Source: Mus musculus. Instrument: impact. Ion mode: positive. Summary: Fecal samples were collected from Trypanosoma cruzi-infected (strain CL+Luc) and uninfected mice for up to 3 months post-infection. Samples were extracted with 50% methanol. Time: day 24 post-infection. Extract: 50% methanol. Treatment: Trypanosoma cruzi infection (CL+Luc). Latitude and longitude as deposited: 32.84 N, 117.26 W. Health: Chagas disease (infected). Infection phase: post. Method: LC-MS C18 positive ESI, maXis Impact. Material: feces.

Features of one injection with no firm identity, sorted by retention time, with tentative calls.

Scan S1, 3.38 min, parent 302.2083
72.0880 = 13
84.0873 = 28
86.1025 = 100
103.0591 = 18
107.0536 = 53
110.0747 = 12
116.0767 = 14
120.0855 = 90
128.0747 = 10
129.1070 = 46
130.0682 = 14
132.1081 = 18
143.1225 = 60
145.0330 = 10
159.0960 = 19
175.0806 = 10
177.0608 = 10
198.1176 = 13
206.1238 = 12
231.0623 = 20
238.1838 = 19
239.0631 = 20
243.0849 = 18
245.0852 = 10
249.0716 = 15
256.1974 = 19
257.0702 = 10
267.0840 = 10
Best ion formula, uncertain: C14H28N3O4+. A better scan would help confirm this. Much of the strong signal is not assigned to this ion.

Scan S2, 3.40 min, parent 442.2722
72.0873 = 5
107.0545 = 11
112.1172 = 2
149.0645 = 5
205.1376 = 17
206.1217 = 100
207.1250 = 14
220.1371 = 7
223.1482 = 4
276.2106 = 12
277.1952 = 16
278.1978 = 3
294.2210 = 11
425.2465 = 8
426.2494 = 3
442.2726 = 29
Best ion formula, uncertain: C25H36N3O4+. A better scan would help confirm this. Much of the strong signal is not assigned to this ion.

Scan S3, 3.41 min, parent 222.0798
72.0870 = 3
105.0520 = 3
107.0541 = 59 C4H11OS+
108.0579 = 6
116.0546 = 7 C5H10NS+
123.0496 = 2
134.0647 = 11 C5H12NOS+
144.0493 = 22 C6H10NOS+
148.0443 = 6 C5H10NO2S+
162.0596 = 100 C6H12NO2S+
163.0614 = 7
206.1225 = 13
207.1259 = 2
C8H16NO4S+; most likely C8H15NO4S as [M+H]+. No structure assigned. (p = 0.80)

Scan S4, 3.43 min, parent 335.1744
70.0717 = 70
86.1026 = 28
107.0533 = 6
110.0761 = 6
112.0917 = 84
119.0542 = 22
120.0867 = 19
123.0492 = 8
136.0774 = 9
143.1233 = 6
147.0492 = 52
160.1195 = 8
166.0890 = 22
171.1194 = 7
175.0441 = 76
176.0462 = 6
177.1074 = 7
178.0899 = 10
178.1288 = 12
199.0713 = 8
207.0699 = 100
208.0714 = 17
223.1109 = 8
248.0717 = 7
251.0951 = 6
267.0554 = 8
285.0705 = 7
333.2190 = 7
Best ion formula, uncertain: C16H23N4O4+. A better scan would help confirm this. Much of the strong signal is not assigned to this ion.

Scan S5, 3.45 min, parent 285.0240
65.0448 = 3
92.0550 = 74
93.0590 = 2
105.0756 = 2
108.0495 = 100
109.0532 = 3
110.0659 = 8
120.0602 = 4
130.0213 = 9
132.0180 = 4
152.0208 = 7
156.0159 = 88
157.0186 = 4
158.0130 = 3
[M+H]+ of C10H9ClN4O2S, probably Sulfachloropyridazine, Nc1ccc(S(=O)(=O)Nc2ccc(Cl)nn2)cc1. Much of the strong signal is not assigned to this ion.

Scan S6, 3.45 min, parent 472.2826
72.0873 = 8
107.0541 = 8
112.1167 = 3
137.0647 = 19
149.0644 = 3
179.0751 = 5
205.1376 = 14
206.1217 = 86
207.1250 = 12
220.1380 = 7
223.1474 = 5 C12H19N2O2+
235.1479 = 18 C18H19+
236.1322 = 100
237.1347 = 17
250.1475 = 6
253.1587 = 5
276.2107 = 12
277.1950 = 18
278.1978 = 4
294.2201 = 11 C16H28N3O2+
306.2219 = 17
307.2065 = 18 C22H27O+
308.2083 = 5
324.2317 = 13
325.2354 = 3
455.2561 = 19 C26H35N2O5+
456.2590 = 6
472.2830 = 78 C26H38N3O5+ precursor
Best ion formula, uncertain: C26H38N3O5+. (p = 0.64).
Chance of each structure for C26H37N3O5 [M+H]+: COc1cc(CCC(=O)NCCCN(CCCCN)C(=O)CCc2ccc(O)cc2)ccc1O (in silico) 0.07; COc1cc(CCC(=O)NCCCCNCCCNC(=O)CCc2ccc(O)cc2)ccc1O (in silico) 0.03; none of these 0.90

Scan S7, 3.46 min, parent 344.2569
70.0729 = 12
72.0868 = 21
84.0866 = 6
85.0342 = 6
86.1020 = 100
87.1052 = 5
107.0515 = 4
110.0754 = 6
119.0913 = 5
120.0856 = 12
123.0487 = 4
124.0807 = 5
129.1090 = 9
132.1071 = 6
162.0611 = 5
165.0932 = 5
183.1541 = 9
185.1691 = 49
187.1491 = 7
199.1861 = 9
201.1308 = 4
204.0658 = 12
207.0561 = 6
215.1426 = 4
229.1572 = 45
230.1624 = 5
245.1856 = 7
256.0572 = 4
C17H34N3O4+; most likely C17H33N3O4 as [M+H]+. No structure assigned. Much of the strong signal is not assigned to this ion.

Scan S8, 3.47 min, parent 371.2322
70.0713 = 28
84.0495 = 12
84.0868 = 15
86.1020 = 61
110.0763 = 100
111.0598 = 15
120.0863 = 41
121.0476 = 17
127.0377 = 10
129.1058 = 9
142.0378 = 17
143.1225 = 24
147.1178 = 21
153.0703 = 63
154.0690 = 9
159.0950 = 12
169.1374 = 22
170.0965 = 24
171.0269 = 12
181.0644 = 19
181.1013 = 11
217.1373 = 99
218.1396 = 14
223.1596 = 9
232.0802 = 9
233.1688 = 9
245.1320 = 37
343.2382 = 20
Losses from the precursor: CO to 343.2382. Fragments with one fitting formula: 147.1178 C11H15+. Formula: undetermined. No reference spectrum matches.

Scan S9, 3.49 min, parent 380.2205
74.0666 = 3
86.1020 = 19
101.0755 = 11
110.0754 = 4
120.0861 = 10
124.1160 = 3
136.0809 = 5
142.1276 = 18
143.1255 = 7
147.1197 = 2
166.0910 = 4
187.1487 = 100 C14H19+
188.1517 = 8
215.1421 = 4 C10H19N2O3+
235.1235 = 3
C19H30N3O5+; most likely C19H29N3O5 as [M+H]+. No structure assigned. Likely class: Polypeptides. (p = 0.91).
Chance of each structure for C19H29N3O5 [M+H]+: Thr-Leu-Phe, CC(C)CC(NC(=O)C(N)C(C)O)C(=O)NC(Cc1ccccc1)C(=O)O 0.12; Thr-Ile-Phe, CCC(C)C(NC(=O)C(N)C(C)O)C(=O)NC(Cc1ccccc1)C(=O)O 0.11; none of these 0.77

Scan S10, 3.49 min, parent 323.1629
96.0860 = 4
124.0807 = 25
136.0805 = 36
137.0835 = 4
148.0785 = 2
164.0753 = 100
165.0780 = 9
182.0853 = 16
The ion is C16H23N2O5+. A better scan would help confirm this. Much of the strong signal is not assigned to this ion.

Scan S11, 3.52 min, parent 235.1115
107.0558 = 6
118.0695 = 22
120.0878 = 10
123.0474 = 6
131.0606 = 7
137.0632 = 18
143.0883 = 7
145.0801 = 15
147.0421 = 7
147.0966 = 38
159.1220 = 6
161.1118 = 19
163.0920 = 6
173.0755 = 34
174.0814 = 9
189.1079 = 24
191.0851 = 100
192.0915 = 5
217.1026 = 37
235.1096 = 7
Losses from the precursor: H2O to 217.1026, C2H2O3 to 161.1118. Ranked ion formulas (unconfirmed): C9H19N2O3S+, score 0.76. If right, neutral C9H18N2O3S, [M+H]+. Under C9H19N2O3S+: fragment formulas: 217.1026 C9H17N2O2S+, 191.0851 C7H15N2O2S+, 189.1079 C8H17N2OS+, 173.0755 C7H13N2OS+, 163.0920 C6H15N2OS+, 161.1118 C7H17N2S+, 147.0966 C6H15N2S+, 145.0801 C6H13N2S+, 143.0883 C8H15S+, 137.0632 C5H13O2S+, 131.0606 C8H7N2+, 123.0474 C4H11O2S+, 118.0695 C5H12NS+. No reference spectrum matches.

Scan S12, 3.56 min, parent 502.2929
72.0871 = 5
86.1019 = 6
110.0759 = 7
116.0752 = 4
120.0855 = 11
132.0695 = 6
137.0644 = 17
148.0087 = 11
156.0832 = 5 C11H10N+
179.0747 = 5
197.1344 = 5 C15H17+
206.1219 = 9
235.1478 = 15
236.1323 = 100
237.1353 = 19
245.1527 = 5 C11H21N2O4+
250.1471 = 10 C14H20NO3+
253.1587 = 5
306.2210 = 15
307.2054 = 18
308.2120 = 4
324.2315 = 15
423.3260 = 11
485.2690 = 10 C27H37N2O6+
486.2655 = 4 C26H36N3O6+
499.2128 = 4
500.2957 = 7
502.2929 = 49 C27H40N3O6+ precursor
Best ion formula, uncertain: C27H40N3O6+. (p = 0.60).
Chance of each structure for C27H39N3O6 [M+H]+: COc1cc(CCC(=O)NCCCN(CCCCN)C(=O)CCc2ccc(O)c(OC)c2)ccc1O (in silico) 0.09; COc1cc(CCC(=O)NCCCCNCCCNC(=O)CCc2ccc(O)c(OC)c2)ccc1O (in silico) 0.04; none of these 0.87

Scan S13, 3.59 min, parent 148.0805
77.0462 = 3
79.0620 = 4
91.0605 = 8
94.0704 = 14
95.0554 = 4
103.0597 = 47 C5H11S+
104.0580 = 3
105.0498 = 14
105.0765 = 4
106.0704 = 100 C4H12NS+
107.0738 = 6
117.0610 = 6
118.0690 = 8 C5H12NS+
119.0787 = 3
120.0861 = 6 C5H14NS+
128.0535 = 5
129.0507 = 2
130.0708 = 58 C6H12NS+
146.0647 = 4
148.0808 = 44 C6H14NOS+ precursor
C6H14NOS+; most likely C6H13NOS as [M+H]+. No structure assigned. A better scan would help confirm this. (p = 0.72)

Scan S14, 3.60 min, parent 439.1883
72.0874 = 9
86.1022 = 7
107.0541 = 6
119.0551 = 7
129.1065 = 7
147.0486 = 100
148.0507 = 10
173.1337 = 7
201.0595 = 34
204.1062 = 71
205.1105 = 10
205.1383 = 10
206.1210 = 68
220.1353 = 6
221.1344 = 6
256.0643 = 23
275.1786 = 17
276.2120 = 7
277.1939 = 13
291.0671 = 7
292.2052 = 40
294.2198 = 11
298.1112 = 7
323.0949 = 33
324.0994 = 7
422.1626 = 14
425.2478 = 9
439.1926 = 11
Best ion formula, uncertain: C24H27N2O6+. A better scan would help confirm this. Much of the strong signal is not assigned to this ion.

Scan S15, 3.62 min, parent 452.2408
86.1021 = 9
100.0809 = 33
101.0843 = 3
120.0855 = 6
146.0858 = 100
147.0886 = 7
156.0698 = 6
169.1385 = 2
213.1624 = 7 C11H21N2O2+
239.1802 = 2
240.0582 = 2
241.1586 = 5
259.1683 = 20 C12H23N2O4+
260.1725 = 3
279.1714 = 2
287.1629 = 2
299.1837 = 2
329.1209 = 3
347.1305 = 10
365.1405 = 7
427.0870 = 3
450.1833 = 3
C22H34N3O7+; most likely C22H33N3O7 as [M+H]+. No structure assigned. A better scan would help confirm this. (p = 0.84)

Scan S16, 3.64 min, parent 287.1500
92.0561 = 2
108.0504 = 3
157.0883 = 2
215.1296 = 74 C11H19O4+
216.1322 = 6
287.1501 = 100 C12H24NaO6+ precursor
C12H24NaO6+; most likely C12H24O6 as [M+Na]+. No structure assigned. A better scan would help confirm this. (p = 0.74).
Chance of each structure for C12H24O6 [M+Na]+: 3-[2-[2-(2-propoxyethoxy)ethoxy]ethoxy]propanoic acid, CCCOCCOCCOCCOCCC(=O)O 0.35; none of these 0.65

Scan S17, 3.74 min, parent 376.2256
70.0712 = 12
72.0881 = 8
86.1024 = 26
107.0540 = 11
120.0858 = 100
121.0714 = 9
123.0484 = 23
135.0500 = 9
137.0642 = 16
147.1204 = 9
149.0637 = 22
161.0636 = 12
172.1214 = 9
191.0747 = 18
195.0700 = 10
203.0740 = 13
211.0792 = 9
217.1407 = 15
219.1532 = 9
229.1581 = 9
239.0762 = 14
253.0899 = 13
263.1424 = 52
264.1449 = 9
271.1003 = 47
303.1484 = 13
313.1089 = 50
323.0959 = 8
Best ion formula, uncertain: C20H30N3O4+. A better scan would help confirm this. Much of the strong signal is not assigned to this ion.

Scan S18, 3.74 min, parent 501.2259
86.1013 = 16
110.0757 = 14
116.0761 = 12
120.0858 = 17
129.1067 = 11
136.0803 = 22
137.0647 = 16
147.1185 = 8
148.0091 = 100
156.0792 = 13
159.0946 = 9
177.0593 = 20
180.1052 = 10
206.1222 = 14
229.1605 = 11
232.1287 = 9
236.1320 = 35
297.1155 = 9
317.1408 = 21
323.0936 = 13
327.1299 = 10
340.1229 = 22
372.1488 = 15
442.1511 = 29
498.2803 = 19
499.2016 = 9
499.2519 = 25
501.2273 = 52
Losses from the precursor: C3H9N to 442.1511. Fragments with one fitting formula: 147.1185 C11H15+. Formula: undetermined. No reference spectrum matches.

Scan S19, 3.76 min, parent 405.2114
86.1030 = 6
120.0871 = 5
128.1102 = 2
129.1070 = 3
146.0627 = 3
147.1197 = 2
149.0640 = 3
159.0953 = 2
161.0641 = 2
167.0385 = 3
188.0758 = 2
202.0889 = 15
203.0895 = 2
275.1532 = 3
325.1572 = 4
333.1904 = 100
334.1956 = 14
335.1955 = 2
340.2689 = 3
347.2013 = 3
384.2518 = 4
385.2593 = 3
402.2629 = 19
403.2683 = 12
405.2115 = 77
C17H34NaO9+; most likely C17H34O9 as [M+Na]+. No structure assigned. (p = 0.82).
Chance of each structure for C17H34O9 [M+Na]+: CCOCCOCCOCCOCCOCCOCCOCCC(=O)O 0.24; none of these 0.76
